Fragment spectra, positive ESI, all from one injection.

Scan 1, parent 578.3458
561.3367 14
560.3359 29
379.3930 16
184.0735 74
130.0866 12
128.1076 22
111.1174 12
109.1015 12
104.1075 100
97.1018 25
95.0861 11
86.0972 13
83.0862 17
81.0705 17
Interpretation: Best ion formula, uncertain: C28H53NO9P+. The call may need more than this one scan. (p = 0.53). Observed at 603 s.
Annotated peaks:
- 560.3359 C28H51NO8P+
- 184.0735 C5H15NO4P+
- 130.0866 C6H12NO2+
- 128.1076 C7H14NO+
- 111.1174 C8H15+
- 109.1015 C8H13+
- 104.1075 C5H14NO+
- 97.1018 C7H13+
- 95.0861 C7H11+
- 86.0972 C5H12N+
- 83.0862 C6H11+
- 81.0705 C6H9+

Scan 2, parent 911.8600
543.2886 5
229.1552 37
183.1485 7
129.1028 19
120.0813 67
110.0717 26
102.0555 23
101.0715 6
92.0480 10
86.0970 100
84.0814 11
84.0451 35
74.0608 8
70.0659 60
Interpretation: Fragments with one fitting formula: 129.1028 C6H13N2O+, 120.0813 C8H10N+, 110.0717 C5H8N3+, 102.0555 C4H8NO2+, 101.0715 C4H9N2O+, 86.0970 C5H12N+, 84.0814 C5H10N+, 84.0451 C4H6NO+, 74.0608 C3H8NO+, 70.0659 C4H8N+. Possible markers: 120.0813 (phenylalanine immonium), 110.0717 (histidine immonium), 86.0970 (leucine or isoleucine immonium). Observed at 604 s.

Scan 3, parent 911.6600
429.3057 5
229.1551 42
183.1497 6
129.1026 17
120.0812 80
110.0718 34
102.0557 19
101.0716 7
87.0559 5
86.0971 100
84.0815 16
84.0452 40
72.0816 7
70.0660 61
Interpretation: Fragments with one fitting formula: 120.0812 C8H10N+, 110.0718 C5H8N3+, 102.0557 C4H8NO2+, 101.0716 C4H9N2O+, 87.0559 C3H7N2O+, 86.0971 C5H12N+, 84.0815 C5H10N+, 84.0452 C4H6NO+, 72.0816 C4H10N+, 70.0660 C4H8N+. Possible markers: 120.0812 (phenylalanine immonium), 110.0718 (histidine immonium), 86.0971 (leucine or isoleucine immonium). Observed at 606 s.

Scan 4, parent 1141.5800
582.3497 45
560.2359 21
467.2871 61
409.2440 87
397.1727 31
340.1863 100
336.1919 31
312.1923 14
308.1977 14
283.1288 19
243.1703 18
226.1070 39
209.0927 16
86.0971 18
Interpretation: Fragments with one fitting formula: 86.0971 C5H12N+. Possible markers: 86.0971 (leucine or isoleucine immonium). Observed at 606 s.

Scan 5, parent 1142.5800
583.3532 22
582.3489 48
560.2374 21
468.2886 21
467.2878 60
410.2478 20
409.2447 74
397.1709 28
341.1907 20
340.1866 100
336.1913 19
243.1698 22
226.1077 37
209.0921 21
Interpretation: Unassigned. Observed at 607 s.

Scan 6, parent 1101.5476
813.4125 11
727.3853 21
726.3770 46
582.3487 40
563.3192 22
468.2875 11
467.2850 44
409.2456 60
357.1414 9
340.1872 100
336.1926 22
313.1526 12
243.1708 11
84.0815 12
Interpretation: Fragments with one fitting formula: 84.0815 C5H10N+. Observed at 608 s.

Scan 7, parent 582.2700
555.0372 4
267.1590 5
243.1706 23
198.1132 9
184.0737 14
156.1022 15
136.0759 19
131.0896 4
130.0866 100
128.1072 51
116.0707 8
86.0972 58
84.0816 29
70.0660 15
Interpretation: Fragments with one fitting formula: 116.0707 C5H10NO2+, 86.0972 C5H12N+, 84.0816 C5H10N+, 70.0660 C4H8N+. Possible markers: 84.0816 (lysine or pipecolate immonium), 70.0660 (proline immonium). Observed at 608 s.

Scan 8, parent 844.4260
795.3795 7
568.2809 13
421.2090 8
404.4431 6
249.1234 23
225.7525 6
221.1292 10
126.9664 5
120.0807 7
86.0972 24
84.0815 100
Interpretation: Fragments with one fitting formula: 120.0807 C8H10N+, 86.0972 C5H12N+, 84.0815 C5H10N+. Possible markers: 86.0972 (leucine or isoleucine immonium), 84.0815 (lysine or pipecolate immonium). Observed at 609 s.

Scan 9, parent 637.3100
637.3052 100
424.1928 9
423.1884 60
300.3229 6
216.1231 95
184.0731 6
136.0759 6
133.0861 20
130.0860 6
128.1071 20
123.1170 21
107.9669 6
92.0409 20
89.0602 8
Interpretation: Fragments with one fitting formula: 123.1170 C9H15+, 89.0602 C4H9O2+. Observed at 610 s.

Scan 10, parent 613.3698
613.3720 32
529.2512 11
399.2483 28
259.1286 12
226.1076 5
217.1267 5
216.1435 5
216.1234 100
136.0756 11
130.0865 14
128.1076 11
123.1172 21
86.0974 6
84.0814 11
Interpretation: Fragments with one fitting formula: 128.1076 C7H14NO+, 123.1172 C9H15+, 86.0974 C5H12N+, 84.0814 C5H10N+. Observed at 611 s.

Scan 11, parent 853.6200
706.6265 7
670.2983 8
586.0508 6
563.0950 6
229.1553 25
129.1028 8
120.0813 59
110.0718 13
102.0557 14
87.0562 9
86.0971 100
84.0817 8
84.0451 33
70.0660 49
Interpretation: Fragments with one fitting formula: 129.1028 C6H13N2O+, 120.0813 C8H10N+, 110.0718 C5H8N3+, 102.0557 C4H8NO2+, 87.0562 C3H7N2O+, 86.0971 C5H12N+, 84.0817 C5H10N+, 84.0451 C4H6NO+, 70.0660 C4H8N+. Possible markers: 120.0813 (phenylalanine immonium), 86.0971 (leucine or isoleucine immonium), 84.0451 (glutamate or glutamine fragment). Observed at 612 s.

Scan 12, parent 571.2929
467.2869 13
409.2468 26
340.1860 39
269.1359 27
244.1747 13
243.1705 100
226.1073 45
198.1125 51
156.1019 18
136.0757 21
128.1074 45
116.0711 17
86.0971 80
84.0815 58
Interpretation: Fragments with one fitting formula: 116.0711 C5H10NO2+, 86.0971 C5H12N+, 84.0815 C5H10N+. Possible markers: 86.0971 (leucine or isoleucine immonium), 84.0815 (lysine or pipecolate immonium). Observed at 614 s.

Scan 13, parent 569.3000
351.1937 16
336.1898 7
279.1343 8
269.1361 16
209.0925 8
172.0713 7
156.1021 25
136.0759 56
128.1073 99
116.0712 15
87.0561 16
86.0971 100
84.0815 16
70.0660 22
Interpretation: Fragments with one fitting formula: 116.0712 C5H10NO2+, 87.0561 C3H7N2O+, 86.0971 C5H12N+, 84.0815 C5H10N+, 70.0660 C4H8N+. Possible markers: 86.0971 (leucine or isoleucine immonium), 84.0815 (lysine or pipecolate immonium), 70.0660 (proline immonium). Observed at 615 s.

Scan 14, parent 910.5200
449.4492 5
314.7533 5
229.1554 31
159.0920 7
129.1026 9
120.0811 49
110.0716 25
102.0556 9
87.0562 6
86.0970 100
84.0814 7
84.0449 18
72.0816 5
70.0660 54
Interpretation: Fragments with one fitting formula: 159.0920 C10H11N2+, 120.0811 C8H10N+, 110.0716 C5H8N3+, 102.0556 C4H8NO2+, 87.0562 C3H7N2O+, 86.0970 C5H12N+, 84.0814 C5H10N+, 84.0449 C4H6NO+, 72.0816 C4H10N+, 70.0660 C4H8N+. Possible markers: 120.0811 (phenylalanine immonium), 110.0716 (histidine immonium), 86.0970 (leucine or isoleucine immonium). Observed at 615 s.

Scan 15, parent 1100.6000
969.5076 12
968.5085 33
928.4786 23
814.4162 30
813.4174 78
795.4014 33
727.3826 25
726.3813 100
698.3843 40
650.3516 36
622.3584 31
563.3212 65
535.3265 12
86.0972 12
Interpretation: Fragments with one fitting formula: 86.0972 C5H12N+. Observed at 617 s.

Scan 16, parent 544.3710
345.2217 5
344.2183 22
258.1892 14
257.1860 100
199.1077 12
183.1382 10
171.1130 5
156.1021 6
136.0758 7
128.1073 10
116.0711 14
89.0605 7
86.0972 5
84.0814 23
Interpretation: Fragments with one fitting formula: 116.0711 C5H10NO2+, 89.0605 C4H9O2+, 86.0972 C5H12N+, 84.0814 C5H10N+. Possible markers: 84.0814 (lysine or pipecolate immonium). Observed at 617 s.

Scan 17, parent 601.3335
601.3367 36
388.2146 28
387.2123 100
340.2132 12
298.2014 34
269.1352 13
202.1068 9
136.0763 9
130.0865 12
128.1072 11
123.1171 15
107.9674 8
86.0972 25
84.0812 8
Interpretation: Fragments with one fitting formula: 136.0763 C8H10NO+, 123.1171 C9H15+, 86.0972 C5H12N+, 84.0812 C5H10N+. Possible markers: 86.0972 (leucine or isoleucine immonium). Observed at 617 s.

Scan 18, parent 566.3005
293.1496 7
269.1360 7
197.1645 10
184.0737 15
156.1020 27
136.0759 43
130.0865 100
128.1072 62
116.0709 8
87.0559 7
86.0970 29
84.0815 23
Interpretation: Fragments with one fitting formula: 116.0709 C5H10NO2+, 87.0559 C3H7N2O+, 86.0970 C5H12N+, 84.0815 C5H10N+. Possible markers: 84.0815 (lysine or pipecolate immonium). Observed at 618 s.

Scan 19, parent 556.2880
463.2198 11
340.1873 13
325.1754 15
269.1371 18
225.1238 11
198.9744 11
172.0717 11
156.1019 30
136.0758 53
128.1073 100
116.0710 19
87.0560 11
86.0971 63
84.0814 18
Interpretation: Fragments with one fitting formula: 172.0717 C6H10N3O3+, 116.0710 C5H10NO2+, 87.0560 C3H7N2O+, 86.0971 C5H12N+, 84.0814 C5H10N+. Possible markers: 86.0971 (leucine or isoleucine immonium), 84.0814 (lysine or pipecolate immonium). Observed at 618 s.

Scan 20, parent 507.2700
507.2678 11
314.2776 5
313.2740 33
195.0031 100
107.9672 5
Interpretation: Probably LPG 16:0, C22H45O9P, as [M+Na]+. (p = 0.86). Observed at 620 s.
Annotated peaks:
- 507.2678 C22H45NaO9P+ precursor
- 313.2740 C19H37O3+
- 195.0031 C3H9NaO6P+

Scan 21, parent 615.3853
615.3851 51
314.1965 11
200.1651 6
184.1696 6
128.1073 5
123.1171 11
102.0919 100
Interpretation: Fragments with one fitting formula: 123.1171 C9H15+, 102.0919 C5H12NO+. Tentative formulas, best first: C31H55N2O10+ (score 0.23, explains 88%). Observed at 621 s.

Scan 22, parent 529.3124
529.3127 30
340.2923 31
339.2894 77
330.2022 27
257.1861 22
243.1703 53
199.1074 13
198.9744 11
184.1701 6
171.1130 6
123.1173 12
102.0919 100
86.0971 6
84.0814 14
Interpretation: Fragments with one fitting formula: 123.1173 C9H15+, 102.0919 C5H12NO+, 86.0971 C5H12N+, 84.0814 C5H10N+. Observed at 622 s.

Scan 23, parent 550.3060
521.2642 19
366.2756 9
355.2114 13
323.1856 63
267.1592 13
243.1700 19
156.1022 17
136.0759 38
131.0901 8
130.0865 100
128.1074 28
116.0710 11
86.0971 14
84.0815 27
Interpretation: Fragments with one fitting formula: 116.0710 C5H10NO2+, 86.0971 C5H12N+, 84.0815 C5H10N+. Possible markers: 84.0815 (lysine or pipecolate immonium). Observed at 623 s.

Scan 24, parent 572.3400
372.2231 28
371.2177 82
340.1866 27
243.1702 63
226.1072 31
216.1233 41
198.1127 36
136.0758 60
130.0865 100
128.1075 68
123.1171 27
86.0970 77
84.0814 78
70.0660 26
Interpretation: Fragments with one fitting formula: 123.1171 C9H15+, 86.0970 C5H12N+, 84.0814 C5H10N+, 70.0660 C4H8N+. Possible markers: 86.0970 (leucine or isoleucine immonium), 84.0814 (lysine or pipecolate immonium), 70.0660 (proline immonium). Observed at 623 s.

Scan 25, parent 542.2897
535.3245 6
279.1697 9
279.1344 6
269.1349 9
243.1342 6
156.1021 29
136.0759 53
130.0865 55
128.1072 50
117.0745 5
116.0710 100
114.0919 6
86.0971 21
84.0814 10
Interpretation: Fragments with one fitting formula: 116.0710 C5H10NO2+, 114.0919 C6H12NO+, 86.0971 C5H12N+, 84.0814 C5H10N+. Possible markers: 86.0971 (leucine or isoleucine immonium). Tentative formulas, best first: C26H44N3O7S+ (score 0.13, explains 91%). Observed at 624 s.

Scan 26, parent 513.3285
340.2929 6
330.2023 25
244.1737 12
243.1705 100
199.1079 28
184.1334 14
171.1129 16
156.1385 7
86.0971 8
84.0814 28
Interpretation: Fragments with one fitting formula: 86.0971 C5H12N+, 84.0814 C5H10N+. Possible markers: 84.0814 (lysine or pipecolate immonium). Observed at 624 s.

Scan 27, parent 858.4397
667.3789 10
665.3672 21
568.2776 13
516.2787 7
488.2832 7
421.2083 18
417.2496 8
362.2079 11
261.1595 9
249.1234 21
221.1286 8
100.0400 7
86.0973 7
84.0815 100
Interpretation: Fragments with one fitting formula: 100.0400 C4H6NO2+, 86.0973 C5H12N+, 84.0815 C5H10N+. Possible markers: 84.0815 (lysine or pipecolate immonium). Observed at 626 s.

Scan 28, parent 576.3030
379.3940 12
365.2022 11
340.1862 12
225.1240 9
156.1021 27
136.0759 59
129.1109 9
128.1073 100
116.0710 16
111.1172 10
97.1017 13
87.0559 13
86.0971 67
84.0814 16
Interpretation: Best ion formula, uncertain: C28H42N5O8+. (p = 0.60). Observed at 627 s.
Annotated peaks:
- 365.2022 C26H25N2+
- 225.1240 C11H17N2O3+
- 156.1021 C8H14NO2+
- 136.0759 C8H10NO+
- 128.1073 C7H14NO+
- 116.0710 C5H10NO2+
- 111.1172 C8H15+
- 97.1017 C7H13+
- 87.0559 C3H7N2O+
- 86.0971 C5H12N+
- 84.0814 C5H10N+

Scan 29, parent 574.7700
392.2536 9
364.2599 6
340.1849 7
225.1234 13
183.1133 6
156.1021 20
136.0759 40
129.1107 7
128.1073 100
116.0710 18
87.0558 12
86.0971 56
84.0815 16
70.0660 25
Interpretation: Fragments with one fitting formula: 116.0710 C5H10NO2+, 87.0558 C3H7N2O+, 86.0971 C5H12N+, 84.0815 C5H10N+, 70.0660 C4H8N+. Possible markers: 86.0971 (leucine or isoleucine immonium), 84.0815 (lysine or pipecolate immonium), 70.0660 (proline immonium). Observed at 628 s.

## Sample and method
Organism: Nostoc punctiforme
Acquired on: Q Exactive
Preparation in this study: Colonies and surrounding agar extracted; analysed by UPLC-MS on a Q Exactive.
Genotype: wild type
Strain: ATCC 29133 (PCC 73102)
Extract: colony and surrounding agar
Title: Nostoc punctiforme ATCC 29133
MassIVE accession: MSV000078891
